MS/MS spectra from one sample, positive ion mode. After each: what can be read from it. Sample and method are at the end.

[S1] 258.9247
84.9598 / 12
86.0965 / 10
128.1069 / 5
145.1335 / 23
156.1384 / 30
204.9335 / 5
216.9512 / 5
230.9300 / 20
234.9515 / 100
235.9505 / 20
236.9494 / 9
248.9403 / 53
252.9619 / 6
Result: Reads as inorganic or metal-containing ion. Confidence 0.80. It comes off at 1.8 min.

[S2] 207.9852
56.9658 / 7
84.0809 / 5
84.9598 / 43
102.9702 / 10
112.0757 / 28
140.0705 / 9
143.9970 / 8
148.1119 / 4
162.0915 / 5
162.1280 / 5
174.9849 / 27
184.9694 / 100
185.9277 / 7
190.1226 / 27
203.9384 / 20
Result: Likely calcium adduct ion: CaC6H6N3OS+. Confidence 0.63. It comes off at 1.8 min.

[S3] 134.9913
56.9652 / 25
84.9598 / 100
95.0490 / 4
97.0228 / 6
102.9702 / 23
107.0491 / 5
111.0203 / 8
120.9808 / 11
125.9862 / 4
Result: Reads as inorganic or metal-containing ion. This scan alone may not settle the call. Confidence 0.78. It comes off at 1.8 min.

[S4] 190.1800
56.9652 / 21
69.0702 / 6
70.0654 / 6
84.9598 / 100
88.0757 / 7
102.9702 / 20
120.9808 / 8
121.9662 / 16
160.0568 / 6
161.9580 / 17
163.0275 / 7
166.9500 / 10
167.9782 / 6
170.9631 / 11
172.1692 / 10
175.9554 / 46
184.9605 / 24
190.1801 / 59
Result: Likely formula C10H20O2 ([M+NH4]+, ion C10H24NO2+). Some main peaks are unassigned, so the spectrum may be mixed. It comes off at 1.8 min.

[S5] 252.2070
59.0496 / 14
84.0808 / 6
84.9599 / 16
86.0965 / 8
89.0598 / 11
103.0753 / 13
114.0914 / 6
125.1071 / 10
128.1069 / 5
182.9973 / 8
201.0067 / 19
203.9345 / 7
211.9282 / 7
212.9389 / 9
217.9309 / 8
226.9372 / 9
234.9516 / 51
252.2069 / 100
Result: Fragments with one fitting formula: 128.1069 C7H14NO+, 125.1071 C7H13N2+, 114.0914 C6H12NO+, 86.0965 C5H12N+, 84.0808 C5H10N+, 59.0496 C3H7O+. No confident formula. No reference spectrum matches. It comes off at 1.8 min.

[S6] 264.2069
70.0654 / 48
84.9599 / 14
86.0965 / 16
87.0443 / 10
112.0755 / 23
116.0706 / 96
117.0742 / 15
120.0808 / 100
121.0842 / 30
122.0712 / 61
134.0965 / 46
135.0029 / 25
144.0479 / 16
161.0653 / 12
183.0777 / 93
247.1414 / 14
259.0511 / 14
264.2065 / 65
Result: Fragments with one fitting formula: 134.0965 C9H12N+, 122.0712 C6H8N3+, 120.0808 C8H10N+, 112.0755 C6H10NO+, 86.0965 C5H12N+, 70.0654 C4H8N+. No confident formula. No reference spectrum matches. It comes off at 1.9 min.

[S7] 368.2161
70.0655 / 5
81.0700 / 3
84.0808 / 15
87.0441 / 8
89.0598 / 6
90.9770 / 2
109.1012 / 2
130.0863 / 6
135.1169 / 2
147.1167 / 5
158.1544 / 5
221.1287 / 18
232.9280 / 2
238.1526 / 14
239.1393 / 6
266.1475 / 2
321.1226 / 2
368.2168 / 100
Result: Tentative composition C16H31N3NaO5+. This scan alone may not settle the call. Confidence 0.80. It comes off at 1.9 min.
Fragment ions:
m/z 70.0655 C4H8N+
m/z 81.0700 C6H9+
m/z 84.0808 C5H10N+
m/z 87.0441 C4H7O2+
m/z 89.0598 C4H9O2+
m/z 109.1012 C8H13+
m/z 130.0863 C6H12NO2+
m/z 135.1169 C10H15+
m/z 147.1167 C11H15+
m/z 158.1544 C9H20NO+
m/z 238.1526 C10H21N3NaO2+
m/z 239.1393 C12H19N2O3+
m/z 266.1475 C11H21N3NaO3+
m/z 368.2168 C16H31N3NaO5+ (precursor)

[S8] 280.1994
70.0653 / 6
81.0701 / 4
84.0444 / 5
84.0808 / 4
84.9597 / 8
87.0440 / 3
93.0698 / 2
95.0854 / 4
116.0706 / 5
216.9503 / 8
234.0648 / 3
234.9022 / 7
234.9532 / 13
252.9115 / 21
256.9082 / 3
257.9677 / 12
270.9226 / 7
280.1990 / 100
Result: Composition C13H27N3NaO2+; not identified further. This ion alone may not settle the call. It comes off at 1.9 min.

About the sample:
Species: Homo sapiens
Acquired on: Q Exactive
Study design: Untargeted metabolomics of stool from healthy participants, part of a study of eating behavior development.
Run details: clinical group: healthy; method: C18 RP-UHPLC, Q Exactive, positive mode; material: stool; extract: ethanol-water (9:1)
Dataset: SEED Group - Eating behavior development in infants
